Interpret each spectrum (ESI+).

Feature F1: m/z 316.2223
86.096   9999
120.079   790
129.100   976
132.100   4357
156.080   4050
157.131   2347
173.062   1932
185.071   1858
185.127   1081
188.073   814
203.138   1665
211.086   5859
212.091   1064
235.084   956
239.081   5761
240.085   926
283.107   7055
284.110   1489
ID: Ion formula probably C15H30N3O4+. A better scan would help confirm this. Some main peaks are unassigned, so the spectrum may be mixed. RT = 3.5 min

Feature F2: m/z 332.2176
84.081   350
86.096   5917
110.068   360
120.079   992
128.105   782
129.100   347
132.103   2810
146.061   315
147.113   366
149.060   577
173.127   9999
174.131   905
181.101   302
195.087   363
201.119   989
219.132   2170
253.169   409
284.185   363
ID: Tentatively Ser-Ile-Leu, CCC(C)C(NC(=O)C(N)CO)C(=O)NC(CC(C)C)C(=O)O or a related isomer (C15H29N3O5, [M+H]+). Class: Carboxylic acids and derivatives. Confidence 0.51. RT = 3.5 min.
Possible structures for C15H29N3O5 [M+H]+ (probability): Ser-Ile-Ile, CCC(C)C(NC(=O)C(NC(=O)C(N)CO)C(C)CC)C(=O)O 0.16; Ser-Ile-Leu, CCC(C)C(NC(=O)C(N)CO)C(=O)NC(CC(C)C)C(=O)O 0.10; Ser-Leu-Leu, CC(C)CC(NC(=O)C(CC(C)C)NC(=O)C(N)CO)C(=O)O 0.04; Ser-Leu-Ile, CCC(C)C(NC(=O)C(CC(C)C)NC(=O)C(N)CO)C(=O)O 0.04; none of these 0.66
Fragment ions: 86.096 = C5H12N+; 120.079 = C8H10N+; 173.127 = C8H17N2O2+; 219.132 = C9H19N2O4+

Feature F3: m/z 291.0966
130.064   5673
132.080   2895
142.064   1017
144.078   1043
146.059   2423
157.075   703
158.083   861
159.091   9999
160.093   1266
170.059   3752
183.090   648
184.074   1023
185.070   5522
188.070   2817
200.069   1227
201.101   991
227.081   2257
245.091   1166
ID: Tentatively Malonyltryptophan, O=C(O)CC(=O)NC(Cc1c[nH]c2ccccc12)C(=O)O (C14H14N2O5, [M+H]+). Confidence 0.66. RT = 3.6 min.
Possible structures for C14H14N2O5 [M+H]+ (probability): Malonyltryptophan, O=C(O)CC(=O)NC(Cc1c[nH]c2ccccc12)C(=O)O 0.66; none of these 0.34
Fragment ions: 130.064 = C9H8N+; 132.080 = C9H10N+; 142.064 = C10H8N+; 146.059 = C9H8NO+; 157.075 = C10H9N2+; 159.091 = C10H11N2+; 170.059 = C11H8NO+; 183.090 = C12H11N2+; 184.074 = C12H10NO+; 185.070 = C11H9N2O+; 188.070 = C11H10NO2+; 200.069 = C12H10NO2+ loss of C2H5NO3; 201.101 = C12H13N2O+ loss of C2H2O4; 227.081 = C13H11N2O2+ loss of CH2O2 + H2O; 245.091 = C13H13N2O3+ loss of CH2O2

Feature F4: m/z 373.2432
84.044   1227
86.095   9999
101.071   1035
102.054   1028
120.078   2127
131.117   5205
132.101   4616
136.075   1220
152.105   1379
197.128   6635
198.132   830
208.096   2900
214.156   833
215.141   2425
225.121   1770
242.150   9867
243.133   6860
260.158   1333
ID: Tentatively Gln-Leu-Ile, CCC(C)C(NC(=O)C(CC(C)C)NC(=O)C(N)CCC(N)=O)C(=O)O or a related isomer (C17H32N4O5, [M+H]+). Confidence 0.51. RT = 3.6 min.
Fragment ions: 84.044 = C4H6NO+; 86.095 = C5H12N+; 101.071 = C4H9N2O+; 102.054 = C4H8NO2+; 131.117 = C6H15N2O+; 132.101 = C6H14NO2+; 136.075 = C8H10NO+; 152.105 = C9H14NO+; 197.128 = C10H17N2O2+; 215.141 = C15H19O+; 225.121 = C11H17N2O3+; 243.133 = C11H19N2O4+; 260.158 = C11H22N3O4+

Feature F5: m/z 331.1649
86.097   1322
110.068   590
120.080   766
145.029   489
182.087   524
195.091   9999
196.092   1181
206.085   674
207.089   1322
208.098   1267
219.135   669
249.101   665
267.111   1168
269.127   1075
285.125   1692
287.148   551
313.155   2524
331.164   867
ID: Ion formula probably C18H23N2O4+. Confidence 0.56. RT = 3.6 min.
Fragment ions: 86.097 = C5H12N+; 120.080 = C8H10N+; 195.091 = C13H11N2+; 207.089 = C11H13NO3+•; 208.098 = C14H12N2+•; 249.101 = C16H13N2O+ loss of C2H10O3; 267.111 = C16H15N2O2+ loss of C2H8O2; 269.127 = C16H17N2O2+ loss of C2H6O2; 313.155 = C18H21N2O3+ loss of H2O; 331.164 = C18H23N2O4+ precursor

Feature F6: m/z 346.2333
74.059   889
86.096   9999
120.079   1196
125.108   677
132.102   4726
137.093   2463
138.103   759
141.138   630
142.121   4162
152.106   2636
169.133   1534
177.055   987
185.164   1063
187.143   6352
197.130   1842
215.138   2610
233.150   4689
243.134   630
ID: Tentatively Thr-Leu-Ile, CCC(C)C(NC(=O)C(CC(C)C)NC(=O)C(N)C(C)O)C(=O)O or a related isomer (C16H31N3O5, [M+H]+). Class: Polypeptides. Confidence 0.52. RT = 3.6 min.
Fragment ions: 74.059 = C3H8NO+; 86.096 = C5H12N+; 132.102 = C6H14NO2+; 137.093 = C7H11N3+•; 141.138 = C8H17N2+; 142.121 = C8H16NO+; 152.106 = C9H14NO+; 169.133 = C9H17N2O+; 185.164 = C10H21N2O+; 187.143 = C9H19N2O2+; 215.138 = C10H19N2O3+; 233.150 = C10H21N2O4+

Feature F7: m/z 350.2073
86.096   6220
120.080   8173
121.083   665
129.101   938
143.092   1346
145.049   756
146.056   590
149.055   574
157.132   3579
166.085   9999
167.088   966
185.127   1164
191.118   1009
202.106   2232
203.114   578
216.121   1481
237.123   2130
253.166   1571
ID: Ion C18H28N3O4+, likely [M+H]+ of C18H27N3O4; structure open. Class: Polypeptides. Confidence 0.96. RT = 3.7 min.
Possible structures for C18H27N3O4 [M+H]+ (probability): Leu-Ala-Phe, CC(C)CC(N)C(=O)NC(C)C(=O)NC(Cc1ccccc1)C(=O)O 0.07; Ile-Ala-Phe, CCC(C)C(N)C(=O)NC(C)C(=O)NC(Cc1ccccc1)C(=O)O 0.06; none of these 0.87
Fragment ions: 86.096 = C5H12N+; 120.080 = C8H10N+; 129.101 = C6H13N2O+; 145.049 = C6H9O4+; 146.056 = C4H8N3O3+; 149.055 = C4H9N2O4+; 157.132 = C8H17N2O+; 166.085 = C9H12NO2+; 185.127 = C9H17N2O2+; 191.118 = C11H15N2O+; 202.106 = C9H16NO4+; 216.121 = C10H18NO4+; 237.123 = C12H17N2O3+; 253.166 = C14H23NO3+•

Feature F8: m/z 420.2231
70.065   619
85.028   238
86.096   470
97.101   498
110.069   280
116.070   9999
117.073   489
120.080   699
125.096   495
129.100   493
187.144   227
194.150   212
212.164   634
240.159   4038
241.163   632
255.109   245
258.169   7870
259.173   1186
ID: Ion C19H34NO9+, likely [M+H]+ of C19H33NO9; structure open. Confidence 0.89. RT = 3.7 min.
Fragment ions: 70.065 = C4H8N+; 86.096 = C5H12N+; 97.101 = C7H13+; 116.070 = C5H10NO2+; 120.080 = C8H10N+; 125.096 = C8H13O+; 212.164 = C12H22NO2+; 240.159 = C13H22NO3+; 258.169 = C13H24NO4+

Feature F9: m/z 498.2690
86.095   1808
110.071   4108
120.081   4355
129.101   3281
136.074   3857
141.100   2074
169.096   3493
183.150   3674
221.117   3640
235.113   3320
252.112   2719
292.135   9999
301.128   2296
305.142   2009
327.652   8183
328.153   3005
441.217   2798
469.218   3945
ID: Low-mass fragments fit 120.081 C8H10N+, 86.095 C5H12N+. Commonly read as 120.081 (phenylalanine immonium), 86.095 (leucine or isoleucine immonium), though other structures fit. RT = 3.7 min

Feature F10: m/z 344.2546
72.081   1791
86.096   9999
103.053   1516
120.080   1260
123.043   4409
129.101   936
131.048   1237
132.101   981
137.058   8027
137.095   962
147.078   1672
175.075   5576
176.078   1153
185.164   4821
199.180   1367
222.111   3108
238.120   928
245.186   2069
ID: Ion C17H34N3O4+, likely [M+H]+ of C17H33N3O4; structure open. A better scan would help confirm this. Confidence 0.84. RT = 3.7 min.
Possible structures for C17H33N3O4 [M+H]+ (probability): Leu-Leu-Val, CC(C)CC(N)C(=O)NC(CC(C)C)C(=O)NC(C(=O)O)C(C)C 0.06; Ile-Leu-Val, CCC(C)C(N)C(=O)NC(CC(C)C)C(=O)NC(C(=O)O)C(C)C 0.04; none of these 0.90
Fragment ions: 72.081 = C4H10N+; 86.096 = C5H12N+; 103.053 = C8H7+; 120.080 = C8H10N+; 123.043 = C7H7O2+; 129.101 = C6H13N2O+; 131.048 = C9H7O+; 132.101 = C6H14NO2+; 137.058 = C8H9O2+; 137.095 = C9H13O+; 147.078 = C8H9N3+•; 185.164 = C10H21N2O+; 199.180 = C11H23N2O+; 245.186 = C12H25N2O3+ loss of C5H9NO

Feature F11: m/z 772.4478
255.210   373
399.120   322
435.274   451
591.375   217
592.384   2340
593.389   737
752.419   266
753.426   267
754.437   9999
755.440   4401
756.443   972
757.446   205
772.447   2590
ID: Ion C39H66NO14+, likely [M+H]+ of C39H65NO14; structure open. Confidence 0.82. RT = 3.8 min.
Fragment ions: 435.274 = C25H39O6+; 592.384 = C33H54NO8+; 754.437 = C39H64NO13+ loss of H2O; 772.447 = C39H66NO14+ precursor

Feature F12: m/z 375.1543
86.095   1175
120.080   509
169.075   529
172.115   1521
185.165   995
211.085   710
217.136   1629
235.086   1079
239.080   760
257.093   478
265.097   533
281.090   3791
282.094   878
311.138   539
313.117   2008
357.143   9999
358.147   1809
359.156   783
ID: Ion C19H23N2O6+, likely [M+H]+ of C19H22N2O6; structure open. Confidence 0.88. RT = 3.8 min.
Fragment ions: 86.095 = C5H12N+; 120.080 = C8H10N+; 169.075 = C11H9N2+; 211.085 = C13H11N2O+; 239.080 = C14H11N2O2+; 265.097 = C16H13N2O2+; 281.090 = C16H13N2O3+ loss of C3H10O3; 311.138 = C18H19N2O3+ loss of CH2O2 + H2O; 313.117 = C17H17N2O4+ loss of C2H6O2; 357.143 = C19H21N2O5+ loss of H2O

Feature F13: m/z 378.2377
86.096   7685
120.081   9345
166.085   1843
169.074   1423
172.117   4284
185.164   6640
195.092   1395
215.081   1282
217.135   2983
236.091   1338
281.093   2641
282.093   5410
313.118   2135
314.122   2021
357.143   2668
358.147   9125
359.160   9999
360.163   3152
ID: Ion formula probably C20H32N3O4+. Some main peaks are unassigned, so the spectrum may be mixed. RT = 3.9 min

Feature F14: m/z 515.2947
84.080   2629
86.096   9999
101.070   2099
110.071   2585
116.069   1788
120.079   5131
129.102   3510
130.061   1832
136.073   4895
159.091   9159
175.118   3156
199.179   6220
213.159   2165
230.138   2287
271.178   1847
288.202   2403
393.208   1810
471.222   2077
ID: Candidate ion formulas, none certain: C25H43N2O9+, score 0.20. Low-mass fragments fit 159.091 C10H11N2+, 129.102 C6H13N2O+, 120.079 C8H10N+, 116.069 C5H10NO2+, 101.070 C4H9N2O+, 86.096 C5H12N+, 84.080 C5H10N+. Commonly read as 159.091 (tryptophan immonium), 120.079 (phenylalanine immonium), 86.096 (leucine or isoleucine immonium), though other structures fit. RT = 3.9 min

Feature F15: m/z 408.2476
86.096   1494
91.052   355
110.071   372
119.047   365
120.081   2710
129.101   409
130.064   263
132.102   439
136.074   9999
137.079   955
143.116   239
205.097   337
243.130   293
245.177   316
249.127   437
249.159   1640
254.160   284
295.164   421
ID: Tentatively Neurotensin 11-13, CCC(C)C(NC(=O)C(N)Cc1ccc(O)cc1)C(=O)NC(CC(C)C)C(=O)O or a related isomer (C21H33N3O5, [M+H]+). Confidence 0.52. RT = 3.9 min.
Possible structures for C21H33N3O5 [M+H]+ (probability): Tyr-Leu-Leu, CC(C)CC(NC(=O)C(CC(C)C)NC(=O)C(N)Cc1ccc(O)cc1)C(=O)O 0.19; Neurotensin 11-13, CCC(C)C(NC(=O)C(N)Cc1ccc(O)cc1)C(=O)NC(CC(C)C)C(=O)O 0.12; Tyr-Leu-Ile, CCC(C)C(NC(=O)C(CC(C)C)NC(=O)C(N)Cc1ccc(O)cc1)C(=O)O 0.05; none of these 0.64
Fragment ions: 86.096 = C5H12N+; 120.081 = C8H10N+; 129.101 = C6H13N2O+; 136.074 = C8H10NO+; 249.127 = C18H17O+; 249.159 = C14H21N2O2+; 295.164 = C15H23N2O4+

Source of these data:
Source given for the study: food metagenome
Acquired on: maXis
Sample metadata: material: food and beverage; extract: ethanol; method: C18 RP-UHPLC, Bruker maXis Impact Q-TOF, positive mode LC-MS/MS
Project: Global Foodomics dataset 3500
Keywords: food
Accession: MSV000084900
